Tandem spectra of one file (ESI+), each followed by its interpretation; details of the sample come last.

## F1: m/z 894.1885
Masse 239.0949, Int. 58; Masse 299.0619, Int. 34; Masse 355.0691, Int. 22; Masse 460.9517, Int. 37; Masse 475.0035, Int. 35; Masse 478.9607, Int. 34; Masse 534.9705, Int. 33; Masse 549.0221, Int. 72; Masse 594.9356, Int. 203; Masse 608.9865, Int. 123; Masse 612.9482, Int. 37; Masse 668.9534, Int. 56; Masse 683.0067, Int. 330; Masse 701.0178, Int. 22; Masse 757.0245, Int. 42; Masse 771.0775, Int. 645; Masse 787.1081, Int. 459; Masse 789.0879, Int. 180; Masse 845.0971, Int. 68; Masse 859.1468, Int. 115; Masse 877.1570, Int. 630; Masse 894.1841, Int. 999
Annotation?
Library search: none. Formula: undetermined. Losses from the precursor: NH3 to 877.1570, H2O + NH3 to 859.1468. Retention 7.5 min.

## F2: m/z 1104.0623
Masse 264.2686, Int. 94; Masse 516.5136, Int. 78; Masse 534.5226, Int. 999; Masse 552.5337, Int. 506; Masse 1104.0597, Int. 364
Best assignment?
Best ion formula, uncertain: C70H139N2O6+. Some main peaks are unassigned, so the spectrum may be mixed. Retention 7.2 min.

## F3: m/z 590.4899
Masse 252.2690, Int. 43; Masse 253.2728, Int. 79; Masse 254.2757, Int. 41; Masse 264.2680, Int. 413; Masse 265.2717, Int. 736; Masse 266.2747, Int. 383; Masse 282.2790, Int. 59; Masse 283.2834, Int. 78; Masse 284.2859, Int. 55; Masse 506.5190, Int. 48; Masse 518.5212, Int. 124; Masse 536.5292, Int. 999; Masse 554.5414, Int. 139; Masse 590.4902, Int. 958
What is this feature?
The ion is C35H69KNO3+. This ion alone may not settle the call. Some main peaks are unassigned, so the spectrum may be mixed. Retention 7.2 min.

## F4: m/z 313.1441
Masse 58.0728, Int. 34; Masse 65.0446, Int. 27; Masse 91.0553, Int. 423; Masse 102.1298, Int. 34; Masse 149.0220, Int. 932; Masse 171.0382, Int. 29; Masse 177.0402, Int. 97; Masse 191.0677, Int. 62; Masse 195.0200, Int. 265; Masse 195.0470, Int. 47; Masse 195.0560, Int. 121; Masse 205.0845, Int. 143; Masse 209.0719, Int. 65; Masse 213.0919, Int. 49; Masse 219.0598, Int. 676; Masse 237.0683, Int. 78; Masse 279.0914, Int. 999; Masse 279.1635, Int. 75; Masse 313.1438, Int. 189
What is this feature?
Best ion formula, uncertain: C19H21O4+. Some main peaks are unassigned, so the spectrum may be mixed. Retention 7.6 min.

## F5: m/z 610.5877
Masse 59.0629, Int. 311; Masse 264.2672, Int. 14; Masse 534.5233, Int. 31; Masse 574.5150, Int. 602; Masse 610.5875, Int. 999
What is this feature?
Likely inorganic or metal-containing ion. Retention 7.1 min.

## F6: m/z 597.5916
Masse 252.2676, Int. 35; Masse 264.2681, Int. 433 "C18H34N+"; Masse 282.2787, Int. 56 "C18H36NO+"; Masse 504.5109, Int. 21; Masse 516.5130, Int. 69 "C35H66NO+ (C2H11NO2 lost)"; Masse 534.5238, Int. 999 "C35H68NO2+ (C2H9NO lost)"; Masse 552.5339, Int. 363 "C35H70NO3+ (C2H7N lost)"; Masse 590.4885, Int. 44; Masse 597.5913, Int. 31 "C37H77N2O3+ precursor"
Identity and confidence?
Likely the lipid Cer 37:1;O2 (C37H73NO3, [M+NH4]+). Retention 7.2 min.

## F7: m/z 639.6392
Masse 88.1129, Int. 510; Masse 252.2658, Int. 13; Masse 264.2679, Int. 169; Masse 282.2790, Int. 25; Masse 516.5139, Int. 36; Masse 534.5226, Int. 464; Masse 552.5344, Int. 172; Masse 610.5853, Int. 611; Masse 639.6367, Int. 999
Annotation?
Likely inorganic or metal-containing ion. Retention 7.2 min.

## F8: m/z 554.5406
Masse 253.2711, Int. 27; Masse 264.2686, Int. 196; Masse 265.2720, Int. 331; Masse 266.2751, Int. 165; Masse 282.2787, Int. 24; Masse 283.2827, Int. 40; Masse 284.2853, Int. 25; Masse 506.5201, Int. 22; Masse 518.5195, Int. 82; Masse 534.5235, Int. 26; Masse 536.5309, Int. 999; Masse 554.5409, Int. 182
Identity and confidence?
Best ion formula, uncertain: C35H70NO3+. What was isolated is the M+2 isotope of that ion. Retention 7.2 min.

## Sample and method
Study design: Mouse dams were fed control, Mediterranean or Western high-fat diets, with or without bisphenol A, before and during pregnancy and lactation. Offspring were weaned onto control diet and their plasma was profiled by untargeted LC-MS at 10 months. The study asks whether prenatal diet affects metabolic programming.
Material: lipid standards
Run type: standard
Title: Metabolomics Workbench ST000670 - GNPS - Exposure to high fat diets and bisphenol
